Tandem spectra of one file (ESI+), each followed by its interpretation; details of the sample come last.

add_spectrum(spectrum_id=1, charge="1+", parent_mz=783.5469, x=[57.0703, 71.0858, 85.1010, 87.0440, 89.0597, 95.0854, 103.0389, 133.0859, 171.1378, 199.1693, 227.2007, 311.2937, 312.2970], rel_int=[3, 3, 3, 6, 17, 2, 10, 9, 8, 15, 10, 100, 10], assignment=["", "", "", "C4H7O2+", "C4H9O2+", "", "C4H7O3+", "", "C10H19O2+", "C12H23O2+", "C14H27O2+", "C20H39O2+", ""])
-> Tentatively CCCCCCCCCCCCCCCCCC(=O)OCCOCCOCCOCCOCCOCCOCCOCCOCCOCCOCC(=O)O or a related isomer (C40H78O14, [M+H]+). Observed at 8.5 min.
Chance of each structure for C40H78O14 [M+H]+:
- CCCCCCCCCCCCCCCCCC(=O)OCCOCCOCCOCCOCCOCCOCCOCCOCCOCCOCC(=O)O: 57%
- other: 43%

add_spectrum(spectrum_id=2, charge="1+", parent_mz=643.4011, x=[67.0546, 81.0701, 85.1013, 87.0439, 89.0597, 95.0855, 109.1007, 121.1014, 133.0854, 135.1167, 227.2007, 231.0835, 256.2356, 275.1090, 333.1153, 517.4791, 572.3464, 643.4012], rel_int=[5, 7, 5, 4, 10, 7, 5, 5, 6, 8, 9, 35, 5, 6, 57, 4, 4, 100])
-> Low-mass fragments fit 135.1167 C10H15+, 121.1014 C9H13+, 109.1007 C8H13+, 95.0855 C7H11+, 89.0597 C4H9O2+, 87.0439 C4H7O2+, 85.1013 C6H13+, 81.0701 C6H9+, 67.0546 C5H7+. Possible markers: 89.0597 (polyethylene glycol unit). Observed at 8.5 min.

add_spectrum(spectrum_id=3, charge="1+", parent_mz=857.6182, x=[87.0441, 89.0597, 133.0859, 177.1122, 311.2938, 312.2972], rel_int=[3, 22, 13, 3, 100, 9], assignment=["", "C4H9O2+", "", "", "C20H39O2+", ""])
-> Ion formula probably C44H89O15+. Observed at 8.5 min.

add_spectrum(spectrum_id=4, charge="1+", parent_mz=739.5205, x=[57.0703, 87.0441, 89.0597, 103.0389, 133.0859, 311.2937, 312.2971], rel_int=[2, 5, 11, 10, 6, 100, 12], assignment=["", "C4H7O2+", "C4H9O2+", "C4H7O3+", "", "C20H39O2+", ""])
-> Likely CCCCCCCCCCCCCCCCCC(=O)OCCOCCOCCOCCOCCOCCOCCOCCOCCOCC(=O)O or a close isomer (C38H74O13, [M+H]+). Class: Carboxylic acids and derivatives. Observed at 8.5 min.
Chance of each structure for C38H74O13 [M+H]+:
- CCCCCCCCCCCCCCCCCC(=O)OCCOCCOCCOCCOCCOCCOCCOCCOCCOCC(=O)O: 74%
- other: 26%

add_spectrum(spectrum_id=5, charge="1+", parent_mz=813.5928, x=[87.0441, 89.0597, 133.0859, 177.1122, 311.2938, 312.2970], rel_int=[3, 20, 12, 2, 100, 10], assignment=["", "C4H9O2+", "", "", "C20H39O2+", ""])
-> Tentatively CCCCCCCCCCCCCCCCCC(=O)OCCOCCOCCOCCOCCOCCOCCOCCOCCOCCOCCOCCO or a related isomer (C42H84O14, [M+H]+). Observed at 8.5 min.
Chance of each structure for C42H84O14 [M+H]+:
- CCCCCCCCCCCCCCCCCC(=O)OCCOCCOCCOCCOCCOCCOCCOCCOCCOCCOCCOCCO: 68%
- other: 32%

add_spectrum(spectrum_id=6, charge="1+", parent_mz=769.5661, x=[57.0703, 87.0440, 89.0597, 133.0858, 177.1120, 311.2936, 312.2969], rel_int=[2, 2, 20, 11, 2, 100, 9], assignment=["", "", "C4H9O2+", "", "", "C20H39O2+", ""])
-> Tentatively CCCCCCCCCCCCCCCCCC(=O)OCCOCCOCCOCCOCCOCCOCCOCCOCCOCCOCCO or a related isomer (C40H80O13, [M+H]+). Observed at 8.5 min.
Chance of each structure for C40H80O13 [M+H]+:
- CCCCCCCCCCCCCCCCCC(=O)OCCOCCOCCOCCOCCOCCOCCOCCOCCOCCOCCO: 67%
- other: 33%

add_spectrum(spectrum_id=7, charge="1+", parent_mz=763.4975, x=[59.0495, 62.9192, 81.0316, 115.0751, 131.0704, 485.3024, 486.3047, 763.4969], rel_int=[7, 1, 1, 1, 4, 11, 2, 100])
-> Low-mass fragments fit 131.0704 C6H11O3+, 59.0495 C3H7O+. Observed at 8.5 min.

add_spectrum(spectrum_id=8, charge="1+", parent_mz=745.5065, x=[89.0597, 90.0631, 133.0862, 171.1380, 227.2004, 228.2048, 311.2939, 312.2971, 312.3310, 313.3001, 314.3026, 545.3307, 601.3932, 745.5074], rel_int=[4, 1, 3, 1, 1, 1, 9, 12, 1, 6, 1, 2, 1, 100], assignment=["C4H9O2+", "", "", "C10H19O2+", "C14H27O2+", "", "C20H39O2+", "", "", "", "", "C26H50NaO10+", "C30H58NaO10+ loss of C8H16O2", "precursor"])
-> Ion formula probably C38H74NaO12+. Observed at 8.6 min.

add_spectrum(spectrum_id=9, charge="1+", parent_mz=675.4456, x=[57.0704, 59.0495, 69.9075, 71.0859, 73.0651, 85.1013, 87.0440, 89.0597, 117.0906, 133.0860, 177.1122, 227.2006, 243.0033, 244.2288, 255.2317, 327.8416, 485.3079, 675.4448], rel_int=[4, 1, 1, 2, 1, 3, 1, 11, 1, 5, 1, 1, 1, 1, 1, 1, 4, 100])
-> Low-mass fragments fit 89.0597 C4H9O2+, 87.0440 C4H7O2+, 85.1013 C6H13+, 73.0651 C4H9O+, 71.0859 C5H11+, 59.0495 C3H7O+, 57.0704 C4H9+. Possible markers: 89.0597 (polyethylene glycol unit). Observed at 8.6 min.

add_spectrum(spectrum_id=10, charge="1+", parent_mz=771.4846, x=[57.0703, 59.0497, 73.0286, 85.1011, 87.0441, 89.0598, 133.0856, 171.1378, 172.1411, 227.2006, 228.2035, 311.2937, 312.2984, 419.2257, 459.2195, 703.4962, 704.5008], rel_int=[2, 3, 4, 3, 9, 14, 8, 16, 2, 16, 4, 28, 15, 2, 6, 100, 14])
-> Low-mass fragments fit 89.0598 C4H9O2+, 87.0441 C4H7O2+. Observed at 8.6 min.

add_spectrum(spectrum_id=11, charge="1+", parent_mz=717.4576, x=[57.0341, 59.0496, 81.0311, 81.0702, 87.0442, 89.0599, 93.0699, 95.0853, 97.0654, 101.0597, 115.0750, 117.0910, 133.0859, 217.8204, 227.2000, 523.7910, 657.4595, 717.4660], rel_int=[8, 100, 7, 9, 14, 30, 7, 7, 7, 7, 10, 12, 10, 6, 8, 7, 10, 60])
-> Ranked ion formulas (unconfirmed): C41H65O10+ (81% of fragment height). Top candidate: [M+H]+ of C41H64O10. Under C41H65O10+: fragment formulas: 227.2000 C14H27O2+, 117.0910 C6H13O2+, 115.0750 C6H11O2+, 101.0597 C5H9O2+, 97.0654 C6H9O+, 95.0853 C7H11+, 93.0699 C7H9+, 87.0442 C4H7O2+, 81.0702 C6H9+, 59.0496 C3H7O+, 57.0341 C3H5O+. Observed at 8.6 min.

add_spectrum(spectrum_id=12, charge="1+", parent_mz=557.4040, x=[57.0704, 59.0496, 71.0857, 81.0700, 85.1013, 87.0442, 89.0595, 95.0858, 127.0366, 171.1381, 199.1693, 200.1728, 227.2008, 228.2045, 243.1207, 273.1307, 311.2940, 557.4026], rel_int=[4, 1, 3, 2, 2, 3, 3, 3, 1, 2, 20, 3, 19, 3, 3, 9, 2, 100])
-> Low-mass fragments fit 171.1381 C10H19O2+, 95.0858 C7H11+, 89.0595 C4H9O2+, 87.0442 C4H7O2+, 85.1013 C6H13+, 81.0700 C6H9+, 71.0857 C5H11+, 57.0704 C4H9+. Observed at 8.7 min.

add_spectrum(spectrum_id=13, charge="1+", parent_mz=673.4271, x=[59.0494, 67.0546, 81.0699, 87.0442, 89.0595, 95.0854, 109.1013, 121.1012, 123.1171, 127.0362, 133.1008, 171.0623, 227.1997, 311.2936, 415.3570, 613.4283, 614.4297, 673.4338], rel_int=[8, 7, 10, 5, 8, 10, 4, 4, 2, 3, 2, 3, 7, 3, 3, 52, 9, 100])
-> Low-mass fragments fit 121.1012 C9H13+, 109.1013 C8H13+, 95.0854 C7H11+, 89.0595 C4H9O2+, 87.0442 C4H7O2+, 81.0699 C6H9+, 67.0546 C5H7+, 59.0494 C3H7O+. Possible markers: 89.0595 (polyethylene glycol unit). Ranked ion formulas (unconfirmed): C37H62NaO9+ (94% of fragment height). Observed at 8.7 min.

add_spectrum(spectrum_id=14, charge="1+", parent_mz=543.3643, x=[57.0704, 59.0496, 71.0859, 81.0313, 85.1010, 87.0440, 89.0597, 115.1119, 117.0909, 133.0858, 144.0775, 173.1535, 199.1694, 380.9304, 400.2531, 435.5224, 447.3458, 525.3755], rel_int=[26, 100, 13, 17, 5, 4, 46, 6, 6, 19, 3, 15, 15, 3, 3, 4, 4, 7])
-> Low-mass fragments fit 115.1119 C7H15O+, 89.0597 C4H9O2+, 85.1010 C6H13+, 71.0859 C5H11+, 59.0496 C3H7O+, 57.0704 C4H9+. Possible markers: 89.0597 (polyethylene glycol unit). Observed at 8.7 min.

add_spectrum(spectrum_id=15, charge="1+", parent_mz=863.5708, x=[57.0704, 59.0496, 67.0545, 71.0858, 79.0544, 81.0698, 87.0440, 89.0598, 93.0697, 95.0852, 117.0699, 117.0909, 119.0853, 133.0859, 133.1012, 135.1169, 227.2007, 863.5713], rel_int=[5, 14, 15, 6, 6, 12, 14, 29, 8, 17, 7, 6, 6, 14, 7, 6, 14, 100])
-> Low-mass fragments fit 135.1169 C10H15+, 119.0853 C9H11+, 117.0699 C9H9+, 95.0852 C7H11+, 93.0697 C7H9+, 89.0598 C4H9O2+, 87.0440 C4H7O2+, 81.0698 C6H9+, 79.0544 C6H7+, 71.0858 C5H11+, 67.0545 C5H7+, 59.0496 C3H7O+, 57.0704 C4H9+. Possible markers: 89.0598 (polyethylene glycol unit). Observed at 8.8 min.

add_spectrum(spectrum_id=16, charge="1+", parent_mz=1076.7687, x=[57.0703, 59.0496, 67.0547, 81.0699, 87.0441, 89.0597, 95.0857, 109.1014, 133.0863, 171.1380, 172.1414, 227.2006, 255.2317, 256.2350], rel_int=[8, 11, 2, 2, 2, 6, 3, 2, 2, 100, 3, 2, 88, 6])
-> Low-mass fragments fit 89.0597 C4H9O2+, 59.0496 C3H7O+, 57.0703 C4H9+. Observed at 8.8 min.

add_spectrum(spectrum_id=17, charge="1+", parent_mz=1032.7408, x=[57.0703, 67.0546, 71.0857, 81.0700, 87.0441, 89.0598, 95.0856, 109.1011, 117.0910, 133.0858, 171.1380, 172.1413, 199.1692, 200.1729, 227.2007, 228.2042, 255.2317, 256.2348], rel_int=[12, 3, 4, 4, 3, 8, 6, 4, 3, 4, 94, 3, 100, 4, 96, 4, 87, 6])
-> Low-mass fragments fit 95.0856 C7H11+, 89.0598 C4H9O2+, 57.0703 C4H9+. Observed at 8.8 min.

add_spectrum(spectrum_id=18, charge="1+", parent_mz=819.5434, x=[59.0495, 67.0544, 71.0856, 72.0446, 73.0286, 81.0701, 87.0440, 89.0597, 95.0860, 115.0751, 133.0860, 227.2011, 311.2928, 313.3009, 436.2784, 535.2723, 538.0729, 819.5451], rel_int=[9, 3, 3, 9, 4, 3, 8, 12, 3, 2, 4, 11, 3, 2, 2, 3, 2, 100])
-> Low-mass fragments fit 95.0860 C7H11+, 89.0597 C4H9O2+, 87.0440 C4H7O2+, 81.0701 C6H9+, 73.0286 C3H5O2+, 72.0446 C3H6NO+, 71.0856 C5H11+, 67.0544 C5H7+, 59.0495 C3H7O+. Possible markers: 89.0597 (polyethylene glycol unit). Observed at 8.8 min.

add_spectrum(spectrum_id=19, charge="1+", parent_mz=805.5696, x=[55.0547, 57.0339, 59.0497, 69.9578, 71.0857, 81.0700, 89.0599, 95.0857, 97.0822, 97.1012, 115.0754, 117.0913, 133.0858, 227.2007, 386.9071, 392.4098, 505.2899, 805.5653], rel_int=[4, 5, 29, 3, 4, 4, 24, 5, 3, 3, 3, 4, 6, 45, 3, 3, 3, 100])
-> Low-mass fragments fit 117.0913 C6H13O2+, 97.1012 C7H13+, 95.0857 C7H11+, 89.0599 C4H9O2+, 81.0700 C6H9+, 71.0857 C5H11+, 59.0497 C3H7O+, 57.0339 C3H5O+, 55.0547 C4H7+. Possible markers: 89.0599 (polyethylene glycol unit). Observed at 8.8 min.

add_spectrum(spectrum_id=20, charge="1+", parent_mz=993.6694, x=[57.0705, 67.0546, 71.0858, 79.0543, 81.0699, 87.0441, 89.0598, 91.0544, 93.0701, 95.0858, 105.0699, 133.0855, 199.1686, 200.1719, 227.2011, 228.2041, 229.2066, 993.6757], rel_int=[14, 28, 12, 18, 30, 28, 69, 11, 13, 12, 13, 18, 51, 34, 43, 57, 13, 100], assignment=["C4H9+", "C5H7+", "C5H11+", "C6H7+", "C6H9+", "C4H7O2+", "C4H9O2+", "C7H7+", "C7H9+", "C7H11+", "C8H9+", "", "C12H23O2+", "", "C14H27O2+", "", "", "precursor"])
-> C50H98NaO17+; most likely C50H98O17 as [M+Na]+. No structure assigned. Another ion of the same compound would help confirm this. Observed at 8.8 min.

add_spectrum(spectrum_id=21, charge="1+", parent_mz=988.7143, x=[57.0703, 71.0857, 81.0700, 85.1012, 89.0597, 95.0855, 133.0858, 171.1379, 199.1691, 200.1725, 227.2006, 228.2039, 255.2316], rel_int=[4, 4, 2, 2, 4, 3, 2, 16, 100, 5, 95, 5, 14], assignment=["", "", "", "", "C4H9O2+", "", "", "C10H19O2+", "C12H23O2+", "", "C14H27O2+", "", "C16H31O2+"])
-> C50H102NO17+; most likely C50H98O17 as [M+NH4]+. No structure assigned. Observed at 8.8 min.
Chance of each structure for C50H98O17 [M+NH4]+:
- CCCCCCCCCCCC(=O)OCCOCCOCCOCCOCCOCCOCCOCCOCCOCCOCCOCCOCCOCCOC(=O)CCCCCCCCC (in silico): 16%
- other: 84%

add_spectrum(spectrum_id=22, charge="1+", parent_mz=564.4470, x=[57.0705, 133.0854, 143.1067, 171.1380, 172.1407, 227.2007, 228.2037, 255.2317, 256.2357, 283.2647, 311.2937], rel_int=[5, 2, 49, 93, 3, 100, 6, 57, 2, 2, 25], assignment=["C4H9+", "", "C8H15O2+", "C10H19O2+", "", "C14H27O2+", "", "C16H31O2+", "", "", "C20H39O2+"])
-> Tentatively CCCCCCCCCCCC(=O)OCCOCCOCCOCCOCCOC(=O)CCCCCCC or a related isomer (C30H58O8, [M+NH4]+). Observed at 8.8 min.
Chance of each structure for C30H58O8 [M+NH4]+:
- CCCCCCCCCCCC(=O)OCCOCCOCCOCCOCCOC(=O)CCCCCCC: 40%
- CCCCCCCCCCCC(=O)OCCOCCOCCOCCOCCOC(=O)C(CC)CCCC: 13%
- CCCCCCCCCCCCCC(=O)OCCOCCOCCOCCOCCOC(=O)CCCCC (in silico): 4%
- other: 43%

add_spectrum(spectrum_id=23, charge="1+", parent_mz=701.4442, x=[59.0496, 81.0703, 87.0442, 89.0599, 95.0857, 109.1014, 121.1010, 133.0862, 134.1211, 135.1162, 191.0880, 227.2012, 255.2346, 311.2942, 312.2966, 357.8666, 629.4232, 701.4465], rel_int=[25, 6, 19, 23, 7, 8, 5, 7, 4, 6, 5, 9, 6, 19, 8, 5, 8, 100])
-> Low-mass fragments fit 135.1162 C10H15+, 121.1010 C9H13+, 109.1014 C8H13+, 95.0857 C7H11+, 89.0599 C4H9O2+, 87.0442 C4H7O2+, 81.0703 C6H9+, 59.0496 C3H7O+. Possible markers: 89.0599 (polyethylene glycol unit). Observed at 8.8 min.

add_spectrum(spectrum_id=24, charge="1+", parent_mz=909.6494, x=[59.0495, 67.0546, 71.0859, 81.0701, 85.1011, 87.0442, 89.0598, 95.0855, 101.8842, 117.0694, 133.0856, 199.1692, 227.2002, 323.2586, 677.0381, 692.4097, 859.7065, 909.6448], rel_int=[9, 8, 13, 14, 8, 13, 33, 10, 8, 7, 11, 100, 13, 59, 9, 7, 8, 16], assignment=["C3H7O+", "C5H7+", "C5H11+", "C6H9+", "C6H13+", "C4H7O2+", "C4H9O2+", "C7H11+", "", "C9H9+", "", "C12H23O2+", "C14H27O2+", "C20H35O3+", "", "", "", "precursor"])
-> C46H94NaO15+; most likely C46H94O15 as [M+Na]+. No structure assigned. Class: Organooxygen compounds. Another ion of the same compound would help confirm this. Observed at 8.8 min.

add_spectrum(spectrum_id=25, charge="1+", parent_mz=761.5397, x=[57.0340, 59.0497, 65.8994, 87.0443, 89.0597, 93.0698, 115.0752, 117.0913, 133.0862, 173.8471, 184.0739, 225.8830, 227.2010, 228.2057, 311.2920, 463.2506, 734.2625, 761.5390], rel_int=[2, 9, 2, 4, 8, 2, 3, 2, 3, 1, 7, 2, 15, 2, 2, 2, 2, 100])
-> Low-mass fragments fit 117.0913 C6H13O2+, 93.0698 C7H9+, 89.0597 C4H9O2+, 87.0443 C4H7O2+, 59.0497 C3H7O+, 57.0340 C3H5O+. Possible markers: 89.0597 (polyethylene glycol unit). Observed at 8.8 min.

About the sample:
Organism: Homo sapiens
Acquired on: Q Exactive
Study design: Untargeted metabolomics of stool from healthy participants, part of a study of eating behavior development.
Material: stool
Extract: ethanol-water (9:1)
Clinical group: healthy
Method: C18 RP-UHPLC, Q Exactive, positive mode
Title: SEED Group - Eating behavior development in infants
